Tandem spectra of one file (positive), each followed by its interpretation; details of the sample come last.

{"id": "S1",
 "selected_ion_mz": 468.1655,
 "peakList": [[283.0595, 51, "C16H11O5+ (C9H15NO3 lost)"], [311.0560, 70], [339.0513, 82], [341.0296, 228, "C17H9O8+ (C8H17N lost)"], [341.0626, 104], [342.0320, 77], [342.0958, 75, "C18H16NO6+ (C7H10O2 lost)"], [352.0818, 77, "C19H14NO6+ (C6H12O2 lost)"], [354.0977, 85, "C19H16NO6+ (C6H10O2 lost)"], [363.1221, 71, "C22H19O5+ (C3H7NO3 lost)"], [370.0914, 230, "C19H16NO7+ (C6H10O lost)"], [371.0973, 59], [380.0786, 91], [381.1357, 82], [382.0892, 93], [383.1052, 63], [390.0957, 59, "C22H16NO6+ (C3H10O2 lost)"], [391.1170, 81, "C23H19O6+ (C2H7NO2 lost)"], [398.0871, 388, "C20H16NO8+ (C5H10 lost)"], [399.0918, 101], [400.0992, 93], [407.1003, 64, "C22H17NO7+•"], [408.1096, 140], [409.1286, 167, "C23H21O7+ (C2H5NO lost)"], [422.1611, 72], [450.1544, 252, "C25H24NO7+ (H2O lost)"], [451.1573, 62], [468.1649, 999, "precursor"]]}
Result: Ion formula probably C25H26NO8+. Estimated probability 0.77. Observed at 4.3 min.

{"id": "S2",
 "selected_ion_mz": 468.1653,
 "peakList": [[275.0561, 51, "C17H9NO3+•"], [311.0538, 90, "C17H11O6+ (C8H15NO2 lost)"], [313.0718, 68], [339.0487, 52, "C18H11O7+ (C7H15NO lost)"], [341.0281, 292, "C17H9O8+ (C8H17N lost)"], [341.0664, 102, "C18H13O7+ (C7H13NO lost)"], [342.0961, 81, "C18H16NO6+ (C7H10O2 lost)"], [352.0815, 67, "C19H14NO6+ (C6H12O2 lost)"], [354.0987, 70], [355.1137, 53], [370.0939, 193], [380.0747, 67, "C20H14NO7+ (C5H12O lost)"], [381.1374, 52], [382.0910, 46, "C20H16NO7+ (C5H10O lost)"], [383.1120, 87, "C21H19O7+ (C4H7NO lost)"], [391.1187, 130, "C23H19O6+ (C2H7NO2 lost)"], [398.0875, 476, "C20H16NO8+ (C5H10 lost)"], [399.0927, 173], [400.1007, 91, "C20H18NO8+ (C5H8 lost)"], [407.1026, 67], [408.1074, 130, "C22H18NO7+ (C3H8O lost)"], [409.1285, 221, "C23H21O7+ (C2H5NO lost)"], [410.1316, 66], [432.1440, 69, "C25H22NO6+ (2 H2O lost)"], [437.1261, 75], [450.1548, 233, "C25H24NO7+ (H2O lost)"], [451.1595, 70], [468.1657, 999, "precursor"]]}
Result: Ion formula probably C25H26NO8+. Estimated probability 0.77. Observed at 4.3 min.

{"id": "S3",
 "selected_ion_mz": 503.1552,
 "peakList": [[123.0433, 46], [123.0807, 36], [139.0769, 31], [181.0845, 30], [209.0777, 35], [237.1088, 38], [255.1305, 39], [287.0566, 36], [289.0704, 45, "C15H13O6+"], [313.1079, 268, "C18H17O5+ (C7H10O6 lost)"], [314.1158, 30], [326.0793, 43], [327.0866, 301, "C18H15O6+ (C7H12O5 lost)"], [328.0930, 65], [329.0928, 41], [341.1022, 999, "C19H17O6+ (C6H10O5 lost)"], [342.1099, 737, "C19H18O6+•"], [343.1173, 899, "C19H19O6+ (C6H8O5 lost)"], [344.1231, 227], [357.0961, 76, "C19H17O7+ (C6H10O4 lost)"], [358.1021, 38], [485.1549, 45], [503.1581, 85, "precursor"]]}
Result: Ion formula probably C25H27O11+. Estimated probability 0.81. Observed at 4.4 min.

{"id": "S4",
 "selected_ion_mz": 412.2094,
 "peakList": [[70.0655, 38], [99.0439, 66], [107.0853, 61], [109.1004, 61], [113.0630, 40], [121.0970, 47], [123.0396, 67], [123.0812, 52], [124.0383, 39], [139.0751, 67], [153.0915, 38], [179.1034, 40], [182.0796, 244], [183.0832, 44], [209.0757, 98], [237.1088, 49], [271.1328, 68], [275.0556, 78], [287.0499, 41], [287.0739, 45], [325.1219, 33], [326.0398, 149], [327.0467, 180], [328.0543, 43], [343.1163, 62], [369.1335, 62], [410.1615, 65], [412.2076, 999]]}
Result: Ion formula C22H31NNaO5+; adduct and structure open. This scan alone may not settle the call. Observed at 4.5 min.

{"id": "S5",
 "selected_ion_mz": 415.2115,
 "peakList": [[91.0542, 48, "C7H7+"], [107.0856, 49, "C8H11+"], [111.0437, 31], [119.0851, 999, "C9H11+"], [120.0871, 89], [135.0804, 103, "C9H11O+"], [163.0401, 37], [209.0741, 45], [255.1221, 30], [284.1329, 31], [322.1059, 277], [323.1119, 69], [326.0398, 128], [327.0471, 125], [354.1292, 41], [413.2894, 43]]}
Result: Ion C24H31O6+, likely [M+H]+ of C24H30O6; structure open. Estimated probability 0.78. Observed at 4.6 min.

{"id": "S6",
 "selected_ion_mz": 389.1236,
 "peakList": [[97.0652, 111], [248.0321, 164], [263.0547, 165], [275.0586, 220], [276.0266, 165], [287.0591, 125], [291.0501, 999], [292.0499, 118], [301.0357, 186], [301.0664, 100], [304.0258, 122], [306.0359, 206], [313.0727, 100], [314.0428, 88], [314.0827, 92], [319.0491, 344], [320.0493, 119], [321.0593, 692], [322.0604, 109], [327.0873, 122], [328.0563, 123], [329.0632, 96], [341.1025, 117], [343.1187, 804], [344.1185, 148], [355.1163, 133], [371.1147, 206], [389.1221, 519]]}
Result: Ion C20H21O8+, likely [M+H]+ of C20H20O8; structure open. Observed at 4.8 min.

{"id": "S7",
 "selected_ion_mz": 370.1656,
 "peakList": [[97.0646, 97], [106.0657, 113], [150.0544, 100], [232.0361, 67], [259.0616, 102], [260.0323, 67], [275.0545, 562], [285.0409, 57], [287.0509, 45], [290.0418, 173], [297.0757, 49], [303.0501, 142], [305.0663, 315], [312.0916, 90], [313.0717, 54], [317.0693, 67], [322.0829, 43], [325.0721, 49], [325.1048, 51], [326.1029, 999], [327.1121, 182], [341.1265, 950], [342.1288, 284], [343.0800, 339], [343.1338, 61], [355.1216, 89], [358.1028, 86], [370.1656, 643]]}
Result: Ion formula probably C21H24NO5+. Observed at 4.9 min.

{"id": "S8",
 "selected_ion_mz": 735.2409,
 "peakList": [[99.0439, 40], [123.0405, 36], [123.0795, 69, "C8H11O+"], [127.0733, 32], [137.0575, 49, "C6H10NaO2+"], [181.0840, 46, "C8H14NaO3+"], [193.0838, 50, "C9H14NaO3+"], [209.0762, 40], [223.0921, 34], [255.1254, 33], [325.1675, 35], [341.1040, 48, "C10H22NaO11+"], [343.1162, 296, "C19H19O6+"], [344.1272, 56], [357.0899, 48], [357.1329, 506, "C20H21O6+"], [358.1375, 40], [363.0859, 164, "C21H15O6+"], [364.0883, 150], [374.0989, 42], [379.1158, 999], [380.1193, 199], [381.0953, 303], [382.0977, 41], [421.1281, 201, "C24H21O7+"], [422.1330, 35], [609.1550, 33], [733.2097, 74]]}
Result: Ion formula probably C40H40NaO12+. Estimated probability 0.58. Observed at 5.0 min.

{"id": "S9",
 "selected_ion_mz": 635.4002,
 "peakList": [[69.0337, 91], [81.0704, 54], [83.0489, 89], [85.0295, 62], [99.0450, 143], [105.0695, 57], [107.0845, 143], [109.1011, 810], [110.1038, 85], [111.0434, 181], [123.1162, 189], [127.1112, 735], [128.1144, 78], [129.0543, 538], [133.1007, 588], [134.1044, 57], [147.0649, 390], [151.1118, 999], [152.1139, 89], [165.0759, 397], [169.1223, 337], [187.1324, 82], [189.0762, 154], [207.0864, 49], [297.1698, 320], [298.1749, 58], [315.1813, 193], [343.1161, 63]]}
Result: Candidate ion formulas, none certain: C32H59O12+ 0.71. Top candidate: [M+H]+ of C32H58O12. If C32H59O12+: peaks explained: 343.1161 C19H19O6+, 297.1698 C16H25O5+, 207.0864 C8H15O6+, 189.0762 C8H13O5+, 187.1324 C10H19O3+, 169.1223 C10H17O2+, 165.0759 C6H13O5+, 151.1118 C10H15O+, 147.0649 C6H11O4+, 133.1007 C10H13+, 129.0543 C6H9O3+, 127.1112 C8H15O+, 123.1162 C9H15+, 111.0434 C6H7O2+, 109.1011 C8H13+, 107.0845 C8H11+, 105.0695 C8H9+, 83.0489 C5H7O+, 81.0704 C6H9+, 69.0337 C4H5O+. Observed at 5.0 min.

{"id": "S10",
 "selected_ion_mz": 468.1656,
 "peakList": [[128.0702, 89, "C6H10NO2+"], [295.0927, 31], [297.1117, 64, "C18H17O4+ (C7H9NO4 lost)"], [337.0343, 41], [341.1017, 67, "C19H17O6+ (C6H9NO2 lost)"], [365.1383, 38], [378.1735, 38], [393.0967, 999, "C22H17O7+ (C3H9NO lost)"], [394.1010, 224], [395.1057, 48], [404.1484, 78, "C24H22NO5+ (CH2O2 + H2O lost)"], [422.1600, 528, "C24H24NO6+ (CH2O2 lost)"], [423.1632, 145], [450.1569, 188], [451.1607, 56]]}
Result: Ion formula probably C25H26NO8+. Estimated probability 0.60. Observed at 5.1 min.

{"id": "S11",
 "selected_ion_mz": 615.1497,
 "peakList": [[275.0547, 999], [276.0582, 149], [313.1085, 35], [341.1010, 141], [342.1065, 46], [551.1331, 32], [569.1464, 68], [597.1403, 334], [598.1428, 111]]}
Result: Candidate ion formulas, none certain: C32H25F2N4O5S+ 0.20; C31H27ClF3N2O6+ 0.20. Observed at 5.1 min.

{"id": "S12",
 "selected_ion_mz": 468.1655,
 "peakList": [[128.0698, 132, "C6H10NO2+"], [295.0981, 35], [297.1116, 55, "C18H17O4+ (C7H9NO4 lost)"], [337.0343, 51], [337.1083, 35], [341.1017, 49, "C19H17O6+ (C6H9NO2 lost)"], [365.1406, 58], [378.1715, 31], [393.0967, 999, "C22H17O7+ (C3H9NO lost)"], [394.0996, 250], [395.1026, 40], [404.1496, 105, "C24H22NO5+ (CH2O2 + H2O lost)"], [422.1609, 487, "C24H24NO6+ (CH2O2 lost)"], [423.1623, 176], [450.1552, 192, "C25H24NO7+ (H2O lost)"], [451.1642, 55]]}
Result: Ion formula probably C25H26NO8+. Estimated probability 0.60. Observed at 5.1 min.

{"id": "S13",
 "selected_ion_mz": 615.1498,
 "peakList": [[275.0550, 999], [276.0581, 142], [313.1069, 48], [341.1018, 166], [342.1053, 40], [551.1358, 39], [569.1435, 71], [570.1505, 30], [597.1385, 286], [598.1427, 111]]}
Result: Candidate ion formulas, none certain: C32H22F3N4O6+ 0.46; C35H21F2N4O5+ 0.46. Neutral losses: H2O to 597.1385. Observed at 5.1 min.

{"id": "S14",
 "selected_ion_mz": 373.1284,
 "peakList": [[101.0615, 72], [105.0453, 87], [107.0495, 232, "C7H7O+"], [121.0651, 162, "C8H9O+"], [123.0796, 96, "C8H11O+"], [163.1103, 153], [169.0902, 77], [232.0390, 93], [259.0583, 116], [260.0288, 123], [275.0549, 999, "C14H11O6+ (C6H10O lost)"], [276.0585, 187], [285.0342, 146], [287.0555, 90, "C15H11O6+ (C5H10O lost)"], [290.0405, 273, "C14H10O7+•"], [297.0788, 100], [303.0511, 182], [305.0654, 426, "C15H13O7+ (C5H8 lost)"], [311.0907, 114, "C18H15O5+ (C2H6O2 lost)"], [313.0744, 89], [315.0826, 78], [327.1176, 190], [328.1270, 105], [341.1000, 89, "C19H17O6+ (CH4O lost)"], [343.0808, 285, "C18H15O7+ (C2H6 lost)"], [355.1204, 156], [358.1045, 119, "C19H18O7+•"], [373.1283, 981, "precursor"]]}
Result: Ion formula probably C20H21O7+. Estimated probability 0.88. Observed at 5.1 min.

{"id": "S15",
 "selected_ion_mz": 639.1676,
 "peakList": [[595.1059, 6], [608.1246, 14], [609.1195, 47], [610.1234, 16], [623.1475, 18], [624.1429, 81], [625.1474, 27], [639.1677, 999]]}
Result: Candidate ion formulas, none certain: C27H31N2O16+ 0.21. Neutral losses: CH5N to 608.1246. Observed at 5.3 min.

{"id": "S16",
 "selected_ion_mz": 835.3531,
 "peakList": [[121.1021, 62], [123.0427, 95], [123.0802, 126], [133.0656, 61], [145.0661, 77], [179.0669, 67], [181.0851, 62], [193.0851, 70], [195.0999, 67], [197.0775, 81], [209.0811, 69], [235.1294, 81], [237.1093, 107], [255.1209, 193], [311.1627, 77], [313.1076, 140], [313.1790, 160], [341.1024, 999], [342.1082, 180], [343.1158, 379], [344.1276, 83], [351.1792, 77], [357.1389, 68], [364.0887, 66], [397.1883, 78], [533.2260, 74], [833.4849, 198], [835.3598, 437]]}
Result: By mass alone: 123.0802 C8H11O+. Observed at 5.3 min.

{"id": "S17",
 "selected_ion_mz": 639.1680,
 "peakList": [[123.0413, 13], [137.0563, 9], [169.0838, 7], [197.0773, 7, "C6H9N6O2+"], [209.0771, 10, "C7H9N6O2+"], [223.0914, 6], [237.1040, 9, "C14H18ClO+"], [249.1160, 6], [251.1286, 7, "C15H15N4+"], [269.0818, 58], [270.0850, 16], [295.1542, 12, "C17H19N4O+"], [323.1461, 7], [341.1045, 6], [341.1548, 6], [343.1165, 12], [365.1972, 6], [369.1442, 7], [369.1944, 6], [571.1012, 14, "C29H21Cl2N6O3+ (C5H8 lost)"], [608.1263, 15, "C33H24Cl2N5O3+ (CH5N lost)"], [609.1190, 38, "C32H23Cl2N6O3+ (C2H6 lost)"], [610.1245, 15], [611.1200, 9], [623.1440, 12], [624.1433, 68, "C33H26Cl2N6O3+•"], [625.1514, 29, "C33H27Cl2N6O3+ (CH2 lost)"], [639.1682, 999, "precursor"]]}
Result: Ion formula probably C34H29Cl2N6O3+. Estimated probability 0.58. Observed at 5.4 min.
Candidates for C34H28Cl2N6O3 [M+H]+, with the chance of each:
  COc1cc(C2c3c(C)nn(-c4ccccc4)c3N=C3C(Nc4cc(Cl)cc(Cl)c4)=Nc4ccccc4N32)cc(OC)c1OC: 0.13
  COc1cc(C2c3c(C)nn(-c4ccccc4)c3N=C3C(Nc4ccc(Cl)c(Cl)c4)=Nc4ccccc4N32)cc(OC)c1OC: 0.08
  other: 0.79

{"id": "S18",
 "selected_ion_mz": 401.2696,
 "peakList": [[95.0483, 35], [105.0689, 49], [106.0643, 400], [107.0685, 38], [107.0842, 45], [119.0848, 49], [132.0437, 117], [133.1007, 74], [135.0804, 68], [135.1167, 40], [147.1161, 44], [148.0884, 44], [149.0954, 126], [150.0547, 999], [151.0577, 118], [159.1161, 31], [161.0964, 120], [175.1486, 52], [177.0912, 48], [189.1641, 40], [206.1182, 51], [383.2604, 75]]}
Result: Ion C25H37O4+, likely [M+H]+ of C25H36O4; structure open. Much of the strong signal is not assigned to this ion. Observed at 5.4 min.

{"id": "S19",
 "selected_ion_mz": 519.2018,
 "peakList": [[131.0853, 42, "C10H11+"], [159.0803, 30], [257.0441, 36], [313.1075, 351, "C18H17O5+"], [314.1110, 77], [326.0781, 107, "C18H14O6+•"], [327.0841, 67], [341.1027, 999, "C19H17O6+ (C11H14O2 lost)"], [342.1066, 237], [343.1181, 553, "C19H19O6+ (C11H12O2 lost)"], [344.1217, 124], [367.1199, 31], [517.3723, 310], [519.2017, 72, "precursor"]]}
Result: Ion formula probably C30H31O8+. Estimated probability 0.81. Observed at 5.5 min.

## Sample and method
Organism: Penicillium janczewskii
Instrument: impact HD
Study design: Diverse fungal isolates were grown on a Cheerios-based medium and their extracts profiled by LC-MS/MS for GNPS molecular networking. Runs include fungal samples, medium controls, blanks and pooled QC.
Preparation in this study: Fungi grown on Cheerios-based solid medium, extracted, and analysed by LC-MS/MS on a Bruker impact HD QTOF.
Material: fungal culture extract
Medium: Cheerios-based medium
Study: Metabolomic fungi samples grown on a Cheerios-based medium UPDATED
Keywords: Metabolomic, fungi, Microbes, Cheerios
